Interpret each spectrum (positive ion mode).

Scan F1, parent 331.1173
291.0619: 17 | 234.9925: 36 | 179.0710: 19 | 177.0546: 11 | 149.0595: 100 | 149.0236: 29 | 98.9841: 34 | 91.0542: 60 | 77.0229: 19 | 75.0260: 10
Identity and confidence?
Likely formula C18H18O6 ([M+H]+, ion C18H19O6+). (p = 0.87). Observed at 10.4 min.
Peak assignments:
179.0710 C10H11O3+ (C8H8O3 lost)
177.0546 C10H9O3+ (C8H10O3 lost)
149.0595 C9H9O2+ (C9H10O4 lost)
149.0236 C8H5O3+ (C10H14O3 lost)
91.0542 C7H7+
77.0229 C2H5O3+

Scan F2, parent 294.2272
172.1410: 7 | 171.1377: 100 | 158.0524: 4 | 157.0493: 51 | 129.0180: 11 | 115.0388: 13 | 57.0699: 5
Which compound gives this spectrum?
No confident formula. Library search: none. Observed at 10.4 min.

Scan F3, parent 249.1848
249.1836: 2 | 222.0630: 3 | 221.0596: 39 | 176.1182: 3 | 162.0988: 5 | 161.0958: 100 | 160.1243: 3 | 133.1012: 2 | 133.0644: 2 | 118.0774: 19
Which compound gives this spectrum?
Likely formula C16H24O2 ([M+H]+, ion C16H25O2+). (p = 0.74). Observed at 10.4 min.
Peak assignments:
249.1836 C16H25O2+ (precursor)
161.0958 C11H13O+ (C5H12O lost)
118.0774 C9H10+•

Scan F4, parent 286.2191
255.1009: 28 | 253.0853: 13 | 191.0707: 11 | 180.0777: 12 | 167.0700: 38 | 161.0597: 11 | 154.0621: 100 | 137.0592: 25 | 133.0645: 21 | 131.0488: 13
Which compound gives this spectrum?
No confident formula. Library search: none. Observed at 10.4 min.

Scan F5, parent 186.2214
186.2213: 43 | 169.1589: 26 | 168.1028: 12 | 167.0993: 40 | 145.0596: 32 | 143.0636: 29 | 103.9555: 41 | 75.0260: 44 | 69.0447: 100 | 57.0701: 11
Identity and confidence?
Best ion formula, uncertain: C12H28N+. This scan alone may not settle the call. Some main peaks are unassigned, so the spectrum may be mixed. Observed at 10.5 min.

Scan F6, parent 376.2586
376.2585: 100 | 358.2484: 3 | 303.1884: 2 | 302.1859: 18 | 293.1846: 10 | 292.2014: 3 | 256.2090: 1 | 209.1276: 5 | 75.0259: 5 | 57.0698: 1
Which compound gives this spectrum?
Likely CC(C)(C)C(=O)Nc1cc(NC(=O)C(C)(C)C)cc(NC(=O)C(C)(C)C)c1 (C21H33N3O3, [M+H]+). (p = 0.75). Observed at 10.5 min.
Candidates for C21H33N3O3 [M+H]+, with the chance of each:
0.75 CC(C)(C)C(=O)Nc1cc(NC(=O)C(C)(C)C)cc(NC(=O)C(C)(C)C)c1
0.25 other
Peak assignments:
376.2585 C21H34N3O3+ (precursor)
358.2484 C21H32N3O2+ (H2O lost)
302.1859 C17H24N3O2+ (C4H10O lost)
293.1846 C16H25N2O3+ (C5H9N lost)
292.2014 C16H26N3O2+ (C5H8O lost)
209.1276 C11H17N2O2+ (C10H17NO lost)
57.0698 C4H9+

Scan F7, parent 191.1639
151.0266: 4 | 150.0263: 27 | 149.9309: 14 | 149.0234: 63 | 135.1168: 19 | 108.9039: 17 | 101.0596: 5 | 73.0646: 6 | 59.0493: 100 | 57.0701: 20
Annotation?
Likely formula C10H22O3 ([M+H]+, ion C10H23O3+). Observed at 10.5 min.

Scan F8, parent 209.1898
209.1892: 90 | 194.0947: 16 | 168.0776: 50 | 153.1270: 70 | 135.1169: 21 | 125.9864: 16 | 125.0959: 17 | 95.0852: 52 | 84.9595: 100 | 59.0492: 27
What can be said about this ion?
Likely formula C14H24O ([M+H]+, ion C14H25O+). Observed at 10.5 min.

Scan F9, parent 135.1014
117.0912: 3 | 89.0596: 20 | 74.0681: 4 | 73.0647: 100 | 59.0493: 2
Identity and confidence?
Likely 2-(2-Ethoxyethoxy)ethanol, CCOCCOCCO (C6H14O3, [M+H]+). (p = 0.80). Observed at 10.5 min.
Candidates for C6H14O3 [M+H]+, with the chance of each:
0.80 2-(2-Ethoxyethoxy)ethanol, CCOCCOCCO
0.20 other
Peak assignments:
89.0596 C4H9O2+ (C2H6O lost)
73.0647 C4H9O+ (C2H6O2 lost)

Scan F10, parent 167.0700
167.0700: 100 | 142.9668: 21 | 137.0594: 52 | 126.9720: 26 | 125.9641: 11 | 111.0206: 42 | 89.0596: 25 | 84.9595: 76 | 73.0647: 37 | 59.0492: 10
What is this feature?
Likely formula C9H10O3 ([M+H]+, ion C9H11O3+). Observed at 10.5 min.

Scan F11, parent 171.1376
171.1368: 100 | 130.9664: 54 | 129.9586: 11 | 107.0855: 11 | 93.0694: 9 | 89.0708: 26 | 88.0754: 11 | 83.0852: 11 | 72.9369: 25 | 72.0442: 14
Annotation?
Likely formula C10H18O2 ([M+H]+, ion C10H19O2+). Observed at 10.5 min.

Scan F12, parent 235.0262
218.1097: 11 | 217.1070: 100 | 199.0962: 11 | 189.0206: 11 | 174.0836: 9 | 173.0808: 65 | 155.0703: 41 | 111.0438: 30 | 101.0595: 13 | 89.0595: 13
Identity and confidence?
Precursor loses CH2O2 to 189.0206, SO3 to 155.0703. By mass alone: 155.0703 C8H11O3+, 111.0438 C6H7O2+, 101.0595 C5H9O2+, 89.0595 C4H9O2+. No confident formula. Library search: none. Observed at 10.6 min.

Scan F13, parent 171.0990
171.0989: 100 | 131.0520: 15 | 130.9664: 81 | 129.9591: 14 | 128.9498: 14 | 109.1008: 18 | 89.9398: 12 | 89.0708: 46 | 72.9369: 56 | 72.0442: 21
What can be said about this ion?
No confident formula. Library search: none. Observed at 10.6 min.

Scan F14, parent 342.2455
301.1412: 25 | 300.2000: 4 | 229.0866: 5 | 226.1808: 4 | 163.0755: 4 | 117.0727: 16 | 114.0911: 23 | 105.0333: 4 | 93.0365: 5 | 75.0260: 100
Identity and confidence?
Best ion formula, uncertain: C19H36NO2S+. This scan alone may not settle the call. (p = 0.78). Observed at 10.6 min.
Peak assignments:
117.0727 C6H13S+
114.0911 C6H12NO+
93.0365 C3H9OS+
75.0260 C3H7S+

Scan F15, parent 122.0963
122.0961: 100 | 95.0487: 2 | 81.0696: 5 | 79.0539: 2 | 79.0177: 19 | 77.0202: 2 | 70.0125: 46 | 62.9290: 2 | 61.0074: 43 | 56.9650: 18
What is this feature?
Best ion formula, uncertain: C8H12N+. This ion alone may not settle the call. Observed at 10.6 min.

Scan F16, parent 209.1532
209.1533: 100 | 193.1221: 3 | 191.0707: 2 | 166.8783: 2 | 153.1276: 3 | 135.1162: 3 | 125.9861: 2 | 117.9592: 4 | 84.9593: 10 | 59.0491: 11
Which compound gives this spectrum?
Best ion formula, uncertain: C13H21O2+. Observed at 10.6 min.

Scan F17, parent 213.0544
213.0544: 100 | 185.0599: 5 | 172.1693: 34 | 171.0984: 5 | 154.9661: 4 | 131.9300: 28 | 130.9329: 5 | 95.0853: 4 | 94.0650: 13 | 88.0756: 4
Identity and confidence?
Best ion formula, uncertain: C13H9O3+. This ion alone may not settle the call. Observed at 10.6 min.

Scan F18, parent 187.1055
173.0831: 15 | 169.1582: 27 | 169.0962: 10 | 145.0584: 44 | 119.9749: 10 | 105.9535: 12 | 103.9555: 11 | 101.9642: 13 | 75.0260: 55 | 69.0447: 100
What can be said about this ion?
Precursor loses C3H6 to 145.0584. No confident formula. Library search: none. Observed at 10.6 min.

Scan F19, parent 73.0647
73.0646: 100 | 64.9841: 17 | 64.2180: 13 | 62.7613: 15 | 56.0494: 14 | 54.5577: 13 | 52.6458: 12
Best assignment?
The ion is C4H9O+. This scan alone may not settle the call. Observed at 10.6 min.

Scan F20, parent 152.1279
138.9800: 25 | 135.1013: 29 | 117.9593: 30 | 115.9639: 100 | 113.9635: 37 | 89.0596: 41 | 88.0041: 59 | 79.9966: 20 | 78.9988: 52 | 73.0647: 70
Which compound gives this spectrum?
The ion is C6H18NO3+. Some main peaks are unassigned, so the spectrum may be mixed. Observed at 10.6 min.

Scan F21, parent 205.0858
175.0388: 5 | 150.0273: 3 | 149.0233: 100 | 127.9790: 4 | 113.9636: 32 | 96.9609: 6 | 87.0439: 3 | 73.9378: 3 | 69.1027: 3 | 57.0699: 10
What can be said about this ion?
Tentatively Monobutyl phthalate, CCCCOC(=O)c1ccccc1C(=O)O or a related isomer (C12H14O4, [M+H-H2O]+). (p = 0.65). Observed at 10.6 min.
Candidates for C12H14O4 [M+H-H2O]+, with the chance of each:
0.26 Monobutyl phthalate, CCCCOC(=O)c1ccccc1C(=O)O
0.74 other
Peak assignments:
175.0388 C10H7O3+ (C2H6 lost)
149.0233 C8H5O3+ (C4H8 lost)
57.0699 C4H9+ (C8H4O3 lost)

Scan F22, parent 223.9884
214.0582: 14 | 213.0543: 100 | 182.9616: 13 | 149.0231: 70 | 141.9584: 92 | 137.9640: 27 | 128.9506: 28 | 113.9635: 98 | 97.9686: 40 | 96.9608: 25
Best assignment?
Reads as inorganic or metal-containing ion. (p = 0.80). Observed at 10.6 min.

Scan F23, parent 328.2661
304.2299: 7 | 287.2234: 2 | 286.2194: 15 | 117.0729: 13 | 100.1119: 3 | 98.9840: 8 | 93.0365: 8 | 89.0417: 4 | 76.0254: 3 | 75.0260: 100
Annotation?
Precursor loses C3H6 to 286.2194. Ranked ion formulas (unconfirmed): C19H38NOS+ (score 0.16, explains 73%). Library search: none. Observed at 10.6 min.

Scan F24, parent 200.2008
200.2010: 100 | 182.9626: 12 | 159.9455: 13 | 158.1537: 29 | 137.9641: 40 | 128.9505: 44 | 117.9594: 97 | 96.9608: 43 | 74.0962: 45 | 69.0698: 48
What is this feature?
Likely formula C12H25NO ([M+H]+, ion C12H26NO+). Some main peaks are unassigned, so the spectrum may be mixed. Observed at 10.7 min.

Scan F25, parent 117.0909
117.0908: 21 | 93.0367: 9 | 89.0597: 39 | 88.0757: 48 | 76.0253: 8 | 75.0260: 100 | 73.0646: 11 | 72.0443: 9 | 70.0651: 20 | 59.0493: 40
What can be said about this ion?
Precursor loses C2H4 to 89.0597. By mass alone: 89.0597 C4H9O2+, 88.0757 C4H10NO+, 73.0646 C4H9O+, 72.0443 C3H6NO+, 70.0651 C4H8N+, 59.0493 C3H7O+. Commonly read as 89.0597 (polyethylene glycol unit), 70.0651 (proline immonium), though other structures fit. No confident formula. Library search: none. Observed at 10.7 min.

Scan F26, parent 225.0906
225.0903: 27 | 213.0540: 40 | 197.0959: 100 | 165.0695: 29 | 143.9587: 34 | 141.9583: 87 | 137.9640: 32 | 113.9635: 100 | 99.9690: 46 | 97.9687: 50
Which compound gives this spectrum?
Best ion formula, uncertain: C15H13O2+. This scan alone may not settle the call. Some main peaks are unassigned, so the spectrum may be mixed. Observed at 10.7 min.

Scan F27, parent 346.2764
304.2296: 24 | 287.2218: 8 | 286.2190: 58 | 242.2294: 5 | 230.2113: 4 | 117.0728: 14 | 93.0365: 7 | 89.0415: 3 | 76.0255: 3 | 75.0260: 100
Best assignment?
Precursor loses C3H6 to 304.2296. Ranked ion formulas (unconfirmed): C19H40NO2S+ (score 0.75, explains 80%). Top candidate: [M+H]+ of C19H39NO2S. Under C19H40NO2S+: fragments: 304.2296 C16H34NO2S+, 286.2190 C16H32NOS+, 117.0728 C6H13S+, 93.0365 C3H9OS+, 75.0260 C3H7S+. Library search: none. Observed at 10.7 min.

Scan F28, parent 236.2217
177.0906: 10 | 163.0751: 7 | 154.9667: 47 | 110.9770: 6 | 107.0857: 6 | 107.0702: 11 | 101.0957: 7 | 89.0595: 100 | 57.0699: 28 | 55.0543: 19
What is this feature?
Tentatively 1-[2-(2-butoxyethoxy)ethoxy]butane, CCCCOCCOCCOCCCC (C12H26O3, [M+NH4]+). (p = 0.53). Observed at 10.7 min.
Candidates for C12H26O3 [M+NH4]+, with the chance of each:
0.53 1-[2-(2-butoxyethoxy)ethoxy]butane, CCCCOCCOCCOCCCC
0.47 other
Peak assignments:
107.0857 C8H11+ (C4H19NO3 lost)
107.0702 C4H11O3+ (C8H19N lost)
101.0957 C6H13O+ (C6H17NO2 lost)
57.0699 C4H9+ (C8H21NO3 lost)
55.0543 C4H7+ (C8H23NO3 lost)

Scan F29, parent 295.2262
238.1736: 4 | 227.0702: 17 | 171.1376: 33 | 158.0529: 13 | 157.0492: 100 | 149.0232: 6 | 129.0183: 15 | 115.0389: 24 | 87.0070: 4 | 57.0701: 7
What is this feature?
The ion is C18H31O3+. This scan alone may not settle the call. Some main peaks are unassigned, so the spectrum may be mixed. Observed at 10.7 min.

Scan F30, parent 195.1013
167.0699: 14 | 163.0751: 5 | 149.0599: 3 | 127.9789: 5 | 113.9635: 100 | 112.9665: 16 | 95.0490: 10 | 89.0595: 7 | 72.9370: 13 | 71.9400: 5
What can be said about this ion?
Likely formula C11H14O3 ([M+H]+, ion C11H15O3+). Some main peaks are unassigned, so the spectrum may be mixed. Observed at 10.7 min.

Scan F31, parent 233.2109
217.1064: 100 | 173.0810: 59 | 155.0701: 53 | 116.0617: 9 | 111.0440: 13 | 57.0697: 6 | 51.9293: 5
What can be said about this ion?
By mass alone: 57.0697 C4H9+. No confident formula. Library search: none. Observed at 10.7 min.

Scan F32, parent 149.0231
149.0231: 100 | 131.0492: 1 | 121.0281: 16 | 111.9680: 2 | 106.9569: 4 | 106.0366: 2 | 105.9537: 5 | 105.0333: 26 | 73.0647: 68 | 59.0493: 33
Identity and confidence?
The ion is C8H5O3+. May be an in-source fragment. Observed at 10.8 min.

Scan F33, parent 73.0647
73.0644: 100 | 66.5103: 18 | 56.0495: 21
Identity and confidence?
The ion is C4H9O+. This scan alone may not settle the call. Observed at 10.8 min.

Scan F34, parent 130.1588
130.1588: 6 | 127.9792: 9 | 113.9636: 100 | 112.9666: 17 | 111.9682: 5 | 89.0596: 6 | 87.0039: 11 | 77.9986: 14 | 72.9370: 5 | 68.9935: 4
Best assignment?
Best ion formula, uncertain: C8H20N+. May be an in-source fragment. Some main peaks are unassigned, so the spectrum may be mixed. Observed at 10.8 min.

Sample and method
The study covers: Aspergillaceae sp., Meruliaceae sp.
Acquired on: Q Exactive Plus
Extract: ethanol swab extract
Method: reverse phase LC-MS/MS, Q Exactive Plus
Material: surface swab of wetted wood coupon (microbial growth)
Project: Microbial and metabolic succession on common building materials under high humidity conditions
Keywords: metabolomics, built environment, wood
